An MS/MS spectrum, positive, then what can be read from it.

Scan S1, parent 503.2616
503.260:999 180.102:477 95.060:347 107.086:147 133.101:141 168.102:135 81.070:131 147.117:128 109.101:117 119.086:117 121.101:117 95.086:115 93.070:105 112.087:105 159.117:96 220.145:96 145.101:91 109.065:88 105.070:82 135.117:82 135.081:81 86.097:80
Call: Low-mass fragments fit 159.117 C12H15+, 147.117 C11H15+, 145.101 C11H13+, 135.117 C10H15+, 133.101 C10H13+, 119.086 C9H11+, 109.101 C8H13+, 107.086 C8H11+, 105.070 C8H9+, 95.086 C7H11+, 95.060 C5H7N2+, 93.070 C7H9+, 86.097 C5H12N+, 81.070 C6H9+. Possible markers: 86.097 (leucine or isoleucine immonium). Formula: undetermined. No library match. RT = 3.5 min

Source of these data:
Organism or sample type: Homo sapiens
Mass spectrometer: Q Exactive
Preparation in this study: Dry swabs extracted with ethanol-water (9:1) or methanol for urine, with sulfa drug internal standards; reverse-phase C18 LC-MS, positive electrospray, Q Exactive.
Method: C18 positive ESI, Q Exactive
Clinical group: healthy
Extract: ethanol-water (9:1)
Material: feces
Dataset: Amerindians UrbanizationGradient
MassIVE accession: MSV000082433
